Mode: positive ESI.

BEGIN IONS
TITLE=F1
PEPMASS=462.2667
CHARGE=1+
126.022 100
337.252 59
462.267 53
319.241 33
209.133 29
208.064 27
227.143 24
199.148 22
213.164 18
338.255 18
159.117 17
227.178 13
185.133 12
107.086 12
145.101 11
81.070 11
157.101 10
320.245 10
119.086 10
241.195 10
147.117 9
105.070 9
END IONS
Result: Main product ions: 337.252 C24H33O+, 126.022 C2H8NO3S+. Ion formula probably C26H40NO4S+. It comes off at 174 s.

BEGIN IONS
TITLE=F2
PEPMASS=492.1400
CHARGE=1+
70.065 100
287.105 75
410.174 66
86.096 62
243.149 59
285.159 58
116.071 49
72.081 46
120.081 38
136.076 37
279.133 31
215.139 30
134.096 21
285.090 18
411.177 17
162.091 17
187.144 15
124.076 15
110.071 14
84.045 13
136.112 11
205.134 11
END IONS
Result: Small ions: 136.112 C9H14N+, 134.096 C9H12N+, 120.081 C8H10N+, 116.071 C5H10NO2+, 86.096 C5H12N+, 84.045 C4H6NO+, 72.081 C4H10N+, 70.065 C4H8N+. It comes off at 136 s.

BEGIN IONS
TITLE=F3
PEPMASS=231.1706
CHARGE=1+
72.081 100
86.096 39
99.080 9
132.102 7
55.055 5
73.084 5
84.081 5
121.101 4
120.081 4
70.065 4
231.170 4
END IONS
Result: The ion is C11H23N2O3+. A better scan would help confirm this. It comes off at 139 s.

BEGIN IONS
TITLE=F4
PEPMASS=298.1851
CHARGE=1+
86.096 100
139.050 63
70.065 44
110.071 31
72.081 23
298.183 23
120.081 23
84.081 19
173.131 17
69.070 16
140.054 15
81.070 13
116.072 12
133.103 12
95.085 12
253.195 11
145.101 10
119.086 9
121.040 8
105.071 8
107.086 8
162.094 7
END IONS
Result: Ion formula probably C13H24N5O3+. The call may need more than this one scan. It comes off at 150 s.

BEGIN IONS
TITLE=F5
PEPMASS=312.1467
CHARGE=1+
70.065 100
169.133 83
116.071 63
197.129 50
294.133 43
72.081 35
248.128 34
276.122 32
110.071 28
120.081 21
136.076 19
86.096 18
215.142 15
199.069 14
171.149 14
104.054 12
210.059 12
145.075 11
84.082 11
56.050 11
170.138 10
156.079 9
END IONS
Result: Ion formula probably C15H22NO6+. It comes off at 58 s.

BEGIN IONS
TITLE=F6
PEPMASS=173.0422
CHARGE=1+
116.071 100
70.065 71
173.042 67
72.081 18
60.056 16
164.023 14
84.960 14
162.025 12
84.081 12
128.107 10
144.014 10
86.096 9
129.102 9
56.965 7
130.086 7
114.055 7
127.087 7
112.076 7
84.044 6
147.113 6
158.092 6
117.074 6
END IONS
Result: Unassigned. It comes off at 22 s.

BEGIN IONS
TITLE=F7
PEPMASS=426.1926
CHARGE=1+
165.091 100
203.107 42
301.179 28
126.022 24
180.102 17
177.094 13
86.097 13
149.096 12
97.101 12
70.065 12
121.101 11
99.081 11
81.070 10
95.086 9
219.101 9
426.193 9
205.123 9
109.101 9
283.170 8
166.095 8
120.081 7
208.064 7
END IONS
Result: Ion formula probably C21H32NO6S+. It comes off at 174 s.

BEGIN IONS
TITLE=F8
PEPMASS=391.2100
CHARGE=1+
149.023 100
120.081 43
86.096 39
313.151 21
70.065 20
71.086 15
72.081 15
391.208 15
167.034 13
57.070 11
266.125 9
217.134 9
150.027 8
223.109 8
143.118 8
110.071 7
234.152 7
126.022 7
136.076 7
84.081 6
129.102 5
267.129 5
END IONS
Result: Ion formula probably C17H31N2O8+. The call may need more than this one scan. It comes off at 155 s.

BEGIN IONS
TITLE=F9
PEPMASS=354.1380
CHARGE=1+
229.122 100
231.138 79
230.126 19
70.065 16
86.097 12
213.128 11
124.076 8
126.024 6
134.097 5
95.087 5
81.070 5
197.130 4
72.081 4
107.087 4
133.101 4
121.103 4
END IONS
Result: Small ions: 86.097 C5H12N+, 70.065 C4H8N+. It comes off at 172 s.

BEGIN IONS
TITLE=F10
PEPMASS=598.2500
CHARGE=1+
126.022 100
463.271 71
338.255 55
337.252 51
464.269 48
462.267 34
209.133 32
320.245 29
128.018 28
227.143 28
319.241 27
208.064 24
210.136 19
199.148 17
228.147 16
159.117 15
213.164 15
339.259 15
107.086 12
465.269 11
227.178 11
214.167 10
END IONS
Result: Small ions: 159.117 C12H15+, 107.086 C8H11+. It comes off at 176 s.

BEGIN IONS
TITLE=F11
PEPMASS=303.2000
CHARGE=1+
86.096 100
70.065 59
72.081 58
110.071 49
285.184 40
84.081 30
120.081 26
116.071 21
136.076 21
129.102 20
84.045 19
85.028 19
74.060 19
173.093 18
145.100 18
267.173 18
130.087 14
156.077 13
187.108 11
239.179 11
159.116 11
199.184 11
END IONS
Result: Small ions: 86.096 C5H12N+, 85.028 C4H5O2+, 84.081 C5H10N+, 84.045 C4H6NO+, 74.060 C3H8NO+, 72.081 C4H10N+, 70.065 C4H8N+. It comes off at 94 s.

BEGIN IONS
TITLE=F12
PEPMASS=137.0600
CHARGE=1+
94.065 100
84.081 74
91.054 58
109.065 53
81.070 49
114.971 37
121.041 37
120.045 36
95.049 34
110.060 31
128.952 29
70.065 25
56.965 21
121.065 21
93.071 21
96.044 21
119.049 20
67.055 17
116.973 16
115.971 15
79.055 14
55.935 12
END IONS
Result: Precursor loses CO to 109.065, C2H2O to 95.049, CO2 to 93.071, CH2O2 to 91.054. Small ions: 93.071 C7H9+, 91.054 C7H7+, 81.070 C6H9+, 79.055 C6H7+, 67.055 C5H7+. It comes off at 66 s.

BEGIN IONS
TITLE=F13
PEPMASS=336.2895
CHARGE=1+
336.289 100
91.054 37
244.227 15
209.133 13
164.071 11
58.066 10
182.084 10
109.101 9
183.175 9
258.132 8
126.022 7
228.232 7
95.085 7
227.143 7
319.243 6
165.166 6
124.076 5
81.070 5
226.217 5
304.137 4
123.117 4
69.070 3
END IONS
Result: Ion formula probably C21H38NO2+. It comes off at 183 s.
Possible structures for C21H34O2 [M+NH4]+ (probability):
  0.10 Methasterone, CC1CC2(C)C(CCC3C2CCC2(C)C3CCC2(C)O)CC1=O
  0.06 3alpha-hydroxy-5alpha-pregnan-20-one, CC(=O)C1CCC2C3CCC4CC(O)CCC4(C)C3CCC12C
  0.04 CCC12CCC(=O)CC1CCC1C3CCC(OC)C3(C)CCC12
  0.80 other

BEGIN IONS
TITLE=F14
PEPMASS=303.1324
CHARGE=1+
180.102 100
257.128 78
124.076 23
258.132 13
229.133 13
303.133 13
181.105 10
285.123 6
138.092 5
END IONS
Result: Likely formula C16H18N2O4 ([M+H]+, ion C16H19N2O4+). It comes off at 173 s.

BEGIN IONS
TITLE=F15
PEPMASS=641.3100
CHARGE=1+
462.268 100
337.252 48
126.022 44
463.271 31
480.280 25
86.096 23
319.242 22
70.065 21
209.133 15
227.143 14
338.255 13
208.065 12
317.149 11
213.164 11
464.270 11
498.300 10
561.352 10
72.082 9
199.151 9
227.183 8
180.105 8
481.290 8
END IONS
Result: Small ions: 86.096 C5H12N+, 72.082 C4H10N+, 70.065 C4H8N+. It comes off at 178 s.

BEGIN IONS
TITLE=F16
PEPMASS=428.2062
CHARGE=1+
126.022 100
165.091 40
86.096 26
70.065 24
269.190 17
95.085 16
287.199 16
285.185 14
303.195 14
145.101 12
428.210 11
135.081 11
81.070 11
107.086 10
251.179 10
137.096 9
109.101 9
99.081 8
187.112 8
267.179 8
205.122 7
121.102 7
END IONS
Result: Formula candidates: C17H35NO9P+ (100% of fragment height). Small ions: 145.101 C11H13+, 109.101 C8H13+, 107.086 C8H11+, 99.081 C6H11O+, 95.085 C7H11+, 86.096 C5H12N+, 81.070 C6H9+, 70.065 C4H8N+. It comes off at 179 s.

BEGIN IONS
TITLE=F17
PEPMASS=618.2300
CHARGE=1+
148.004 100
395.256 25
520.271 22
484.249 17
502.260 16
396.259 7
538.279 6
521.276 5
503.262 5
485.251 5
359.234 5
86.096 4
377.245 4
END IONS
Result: Likely formula C26H43NO10S2 ([M+Na]+, ion C26H43NNaO10S2+). What was isolated is the M+2 isotope of that ion. It comes off at 177 s.

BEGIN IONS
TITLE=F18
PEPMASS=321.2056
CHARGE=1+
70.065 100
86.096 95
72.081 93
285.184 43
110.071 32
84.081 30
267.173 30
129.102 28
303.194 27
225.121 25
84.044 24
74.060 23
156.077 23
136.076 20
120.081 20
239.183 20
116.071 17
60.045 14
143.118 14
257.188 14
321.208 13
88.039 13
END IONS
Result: Precursor loses H2O to 303.194, 2 H2O to 285.184, 3 H2O to 267.173. Small ions: 120.081 C8H10N+, 116.071 C5H10NO2+, 86.096 C5H12N+, 84.081 C5H10N+, 84.044 C4H6NO+, 74.060 C3H8NO+, 72.081 C4H10N+, 70.065 C4H8N+. It comes off at 98 s.

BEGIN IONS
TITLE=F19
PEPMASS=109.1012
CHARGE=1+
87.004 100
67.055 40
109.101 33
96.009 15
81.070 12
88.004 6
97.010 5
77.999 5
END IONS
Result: The ion is C8H13+. Some main peaks are unassigned, so the spectrum may be mixed. It comes off at 168 s.

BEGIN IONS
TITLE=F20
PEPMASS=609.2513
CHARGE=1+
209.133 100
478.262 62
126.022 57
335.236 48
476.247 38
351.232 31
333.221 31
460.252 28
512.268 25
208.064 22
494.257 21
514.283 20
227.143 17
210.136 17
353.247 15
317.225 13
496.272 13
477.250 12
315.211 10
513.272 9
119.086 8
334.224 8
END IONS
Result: Likely formula C26H41NO10S2 ([M+NH4]+, ion C26H45N2O10S2+). It comes off at 167 s.

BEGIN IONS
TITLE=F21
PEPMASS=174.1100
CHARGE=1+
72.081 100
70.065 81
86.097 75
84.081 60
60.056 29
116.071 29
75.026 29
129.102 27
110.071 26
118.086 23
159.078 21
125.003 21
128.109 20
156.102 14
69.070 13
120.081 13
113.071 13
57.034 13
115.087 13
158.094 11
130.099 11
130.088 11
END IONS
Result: Small ions: 118.086 C5H12NO2+, 116.071 C5H10NO2+, 115.087 C5H11N2O+, 113.071 C5H9N2O+. It comes off at 107 s.

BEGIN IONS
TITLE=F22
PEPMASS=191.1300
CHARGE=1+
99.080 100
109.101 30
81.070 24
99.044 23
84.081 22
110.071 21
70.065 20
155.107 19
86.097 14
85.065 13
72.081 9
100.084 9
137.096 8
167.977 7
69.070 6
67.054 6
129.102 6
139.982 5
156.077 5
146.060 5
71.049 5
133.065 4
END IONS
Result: Small ions: 86.097 C5H12N+, 84.081 C5H10N+, 72.081 C4H10N+, 70.065 C4H8N+, 69.070 C5H9+. It comes off at 113 s.

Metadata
Organism or sample type: Mus musculus
Mass spectrometer: Q Exactive
Sample: medium: high-fat diet; treatment: air (control); method: RPLC positive mode Q Exactive; material: feces; health: healthy; genotype: Ldlr knockout; time: age 13 weeks
Study: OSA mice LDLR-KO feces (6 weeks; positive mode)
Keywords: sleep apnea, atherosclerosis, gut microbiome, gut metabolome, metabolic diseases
